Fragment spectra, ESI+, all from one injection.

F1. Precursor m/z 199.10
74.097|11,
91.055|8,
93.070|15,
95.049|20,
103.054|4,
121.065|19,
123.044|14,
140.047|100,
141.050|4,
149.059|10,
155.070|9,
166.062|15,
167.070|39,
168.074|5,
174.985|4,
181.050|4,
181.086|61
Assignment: Low-mass fragments fit 93.070 C7H9+, 91.055 C7H7+. No confident formula. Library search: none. tR 1.6 min.

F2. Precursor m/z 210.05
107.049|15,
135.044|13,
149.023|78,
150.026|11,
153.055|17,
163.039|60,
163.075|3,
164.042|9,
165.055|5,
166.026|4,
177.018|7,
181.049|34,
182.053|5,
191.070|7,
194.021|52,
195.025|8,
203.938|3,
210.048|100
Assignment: No confident formula. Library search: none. tR 1.7 min.

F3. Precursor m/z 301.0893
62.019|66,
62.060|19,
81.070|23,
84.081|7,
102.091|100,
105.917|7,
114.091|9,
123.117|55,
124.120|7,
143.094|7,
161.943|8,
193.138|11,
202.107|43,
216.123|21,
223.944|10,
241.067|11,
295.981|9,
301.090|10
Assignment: Low-mass fragments fit 84.081 C5H10N+, 81.070 C6H9+, 62.060 C2H8NO+. No confident formula. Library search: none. tR 1.7 min.

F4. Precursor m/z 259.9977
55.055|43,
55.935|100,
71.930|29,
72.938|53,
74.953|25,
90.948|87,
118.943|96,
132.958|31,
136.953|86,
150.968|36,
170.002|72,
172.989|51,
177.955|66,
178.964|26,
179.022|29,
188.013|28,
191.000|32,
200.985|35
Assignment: Reads as inorganic or metal-containing ion. (p = 0.65). tR 1.8 min.

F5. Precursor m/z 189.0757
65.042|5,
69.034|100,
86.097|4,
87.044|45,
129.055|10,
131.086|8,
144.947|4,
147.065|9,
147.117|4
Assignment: Low-mass fragments fit 87.044 C4H7O2+, 69.034 C4H5O+. No confident formula. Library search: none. tR 1.8 min.

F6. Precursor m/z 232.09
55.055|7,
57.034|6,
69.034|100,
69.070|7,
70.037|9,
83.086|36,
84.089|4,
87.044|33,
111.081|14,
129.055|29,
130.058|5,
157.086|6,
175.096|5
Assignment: Composition C10H15O6+; not identified further. What was isolated is the M+1 isotope of that ion. (p = 0.98). tR 1.8 min.

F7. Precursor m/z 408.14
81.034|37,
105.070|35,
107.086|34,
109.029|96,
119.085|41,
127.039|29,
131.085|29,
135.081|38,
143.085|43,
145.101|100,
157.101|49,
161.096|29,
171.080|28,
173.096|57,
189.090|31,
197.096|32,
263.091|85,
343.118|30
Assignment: Low-mass fragments fit 145.101 C11H13+, 143.085 C11H11+, 131.085 C10H11+, 119.085 C9H11+, 107.086 C8H11+, 105.070 C8H9+, 81.034 C5H5O+. No confident formula. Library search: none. tR 1.9 min.

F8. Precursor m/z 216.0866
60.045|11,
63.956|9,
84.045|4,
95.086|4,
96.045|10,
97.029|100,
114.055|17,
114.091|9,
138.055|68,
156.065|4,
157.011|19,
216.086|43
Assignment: Low-mass fragments fit 114.055 C5H8NO2+, 97.029 C5H5O2+, 96.045 C5H6NO+, 60.045 C2H6NO+. No confident formula. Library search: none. tR 2.0 min.

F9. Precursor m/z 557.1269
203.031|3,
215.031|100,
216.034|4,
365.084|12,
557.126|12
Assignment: No confident formula. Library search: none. tR 2.2 min.

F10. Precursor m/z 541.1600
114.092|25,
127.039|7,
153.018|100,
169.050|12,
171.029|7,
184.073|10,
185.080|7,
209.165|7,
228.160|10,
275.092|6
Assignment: Low-mass fragments fit 127.039 C6H7O3+. No confident formula. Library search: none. tR 2.3 min.

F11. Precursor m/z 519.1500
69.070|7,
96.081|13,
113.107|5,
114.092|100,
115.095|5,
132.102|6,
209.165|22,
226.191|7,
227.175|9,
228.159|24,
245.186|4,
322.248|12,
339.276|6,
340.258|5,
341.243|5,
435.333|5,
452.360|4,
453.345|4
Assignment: Low-mass fragments fit 113.107 C6H13N2+, 96.081 C6H10N+, 69.070 C5H9+. No confident formula. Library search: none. tR 2.3 min.

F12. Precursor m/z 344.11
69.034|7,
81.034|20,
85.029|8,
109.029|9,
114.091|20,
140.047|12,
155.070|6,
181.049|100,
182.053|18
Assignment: Low-mass fragments fit 109.029 C6H5O2+, 85.029 C4H5O2+, 81.034 C5H5O+, 69.034 C4H5O+. No confident formula. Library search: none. tR 2.4 min.

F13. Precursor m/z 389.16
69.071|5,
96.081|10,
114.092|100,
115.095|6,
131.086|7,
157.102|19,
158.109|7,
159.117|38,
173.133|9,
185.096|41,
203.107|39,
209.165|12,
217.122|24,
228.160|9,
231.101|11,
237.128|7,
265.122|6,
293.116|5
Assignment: Low-mass fragments fit 173.133 C13H17+, 159.117 C12H15+, 157.102 C12H13+, 131.086 C10H11+, 114.092 C6H12NO+, 96.081 C6H10N+, 69.071 C5H9+. No confident formula. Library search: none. tR 2.7 min.

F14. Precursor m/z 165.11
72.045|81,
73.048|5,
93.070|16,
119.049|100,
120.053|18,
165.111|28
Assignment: Likely formula C10H13NO ([M+H]+, ion C10H14NO+). What was isolated is the M+1 isotope of that ion. (p = 0.90). tR 2.7 min.

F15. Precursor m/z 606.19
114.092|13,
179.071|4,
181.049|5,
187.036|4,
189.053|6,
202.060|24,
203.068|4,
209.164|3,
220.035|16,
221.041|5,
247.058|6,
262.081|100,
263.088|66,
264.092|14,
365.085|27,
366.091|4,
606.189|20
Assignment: No confident formula. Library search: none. tR 2.7 min.

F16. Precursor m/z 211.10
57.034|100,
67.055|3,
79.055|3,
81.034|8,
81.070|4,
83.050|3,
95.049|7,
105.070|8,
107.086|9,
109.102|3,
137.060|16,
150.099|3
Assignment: Low-mass fragments fit 107.086 C8H11+, 105.070 C8H9+. No confident formula. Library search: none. tR 2.8 min.

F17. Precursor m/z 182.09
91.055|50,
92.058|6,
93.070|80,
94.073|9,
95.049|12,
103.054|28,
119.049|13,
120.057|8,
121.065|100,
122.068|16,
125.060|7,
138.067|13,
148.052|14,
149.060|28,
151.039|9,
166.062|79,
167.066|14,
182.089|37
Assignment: No confident formula. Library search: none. tR 2.8 min.

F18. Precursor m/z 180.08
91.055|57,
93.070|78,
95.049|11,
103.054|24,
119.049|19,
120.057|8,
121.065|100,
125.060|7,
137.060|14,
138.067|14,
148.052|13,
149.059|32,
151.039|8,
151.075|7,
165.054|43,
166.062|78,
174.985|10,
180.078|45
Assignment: Low-mass fragments fit 103.054 C8H7+, 91.055 C7H7+. Commonly read as 91.055 (benzyl or tropylium), though other structures fit. No confident formula. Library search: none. tR 2.8 min.

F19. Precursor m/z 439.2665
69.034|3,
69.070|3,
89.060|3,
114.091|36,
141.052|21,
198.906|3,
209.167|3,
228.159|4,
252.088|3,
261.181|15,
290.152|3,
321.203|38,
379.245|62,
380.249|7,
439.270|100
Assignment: Low-mass fragments fit 89.060 C4H9O2+, 69.070 C5H9+. No confident formula. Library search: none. tR 2.8 min.

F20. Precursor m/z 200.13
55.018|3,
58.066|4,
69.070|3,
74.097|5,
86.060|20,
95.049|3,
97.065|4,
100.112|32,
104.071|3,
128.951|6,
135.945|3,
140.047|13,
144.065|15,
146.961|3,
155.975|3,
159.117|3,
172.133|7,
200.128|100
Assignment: Low-mass fragments fit 159.117 C12H15+, 104.071 C4H10NO2+, 100.112 C6H14N+, 97.065 C6H9O+, 95.049 C6H7O+, 86.060 C4H8NO+, 74.097 C4H12N+, 69.070 C5H9+, 58.066 C3H8N+, 55.018 C3H3O+. No confident formula. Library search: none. tR 2.9 min.

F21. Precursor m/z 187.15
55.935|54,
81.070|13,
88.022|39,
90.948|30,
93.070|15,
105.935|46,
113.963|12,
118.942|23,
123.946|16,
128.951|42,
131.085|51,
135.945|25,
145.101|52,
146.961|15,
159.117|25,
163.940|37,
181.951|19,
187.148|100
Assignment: Low-mass fragments fit 159.117 C12H15+, 93.070 C7H9+, 81.070 C6H9+. No confident formula. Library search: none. tR 3.0 min.

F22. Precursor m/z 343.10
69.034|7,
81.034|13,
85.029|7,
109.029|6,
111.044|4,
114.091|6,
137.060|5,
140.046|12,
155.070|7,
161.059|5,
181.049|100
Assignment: Low-mass fragments fit 85.029 C4H5O2+, 81.034 C5H5O+, 69.034 C4H5O+. No confident formula. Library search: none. tR 3.0 min.

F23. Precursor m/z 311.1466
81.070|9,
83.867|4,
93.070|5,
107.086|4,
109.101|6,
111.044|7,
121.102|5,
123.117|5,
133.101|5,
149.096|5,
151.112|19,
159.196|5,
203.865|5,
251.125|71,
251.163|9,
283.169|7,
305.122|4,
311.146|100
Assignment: Low-mass fragments fit 109.101 C8H13+, 107.086 C8H11+, 93.070 C7H9+, 81.070 C6H9+. No confident formula. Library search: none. tR 3.1 min.

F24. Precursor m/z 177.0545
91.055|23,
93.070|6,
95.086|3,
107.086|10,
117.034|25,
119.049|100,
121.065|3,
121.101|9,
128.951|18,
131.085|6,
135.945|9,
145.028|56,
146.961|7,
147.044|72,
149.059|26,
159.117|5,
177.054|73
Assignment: Low-mass fragments fit 91.055 C7H7+. Commonly read as 91.055 (benzyl or tropylium), though other structures fit. No confident formula. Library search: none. tR 3.1 min.

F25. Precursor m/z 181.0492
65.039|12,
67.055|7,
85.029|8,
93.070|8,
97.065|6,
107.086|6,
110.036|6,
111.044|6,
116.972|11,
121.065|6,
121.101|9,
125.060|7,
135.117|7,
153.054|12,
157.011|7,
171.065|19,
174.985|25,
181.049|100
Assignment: Low-mass fragments fit 97.065 C6H9O+, 93.070 C7H9+, 85.029 C4H5O2+, 67.055 C5H7+, 65.039 C5H5+. No confident formula. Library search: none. tR 3.2 min.

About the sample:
Source: Euphorbiaceae
Mass spectrometer: Q-Exactive Plus
Study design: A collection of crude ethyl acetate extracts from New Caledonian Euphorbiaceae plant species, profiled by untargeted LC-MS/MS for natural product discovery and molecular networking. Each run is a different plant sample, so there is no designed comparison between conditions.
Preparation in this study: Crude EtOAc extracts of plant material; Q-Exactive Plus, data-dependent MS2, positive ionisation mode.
Setting: New Caledonia
Extract: ethyl acetate
Method: Q-Exactive Plus, ddMS2, positive mode
Material: plant crude extract
Study: New Caledonian Euphorbiaceae part1
MassIVE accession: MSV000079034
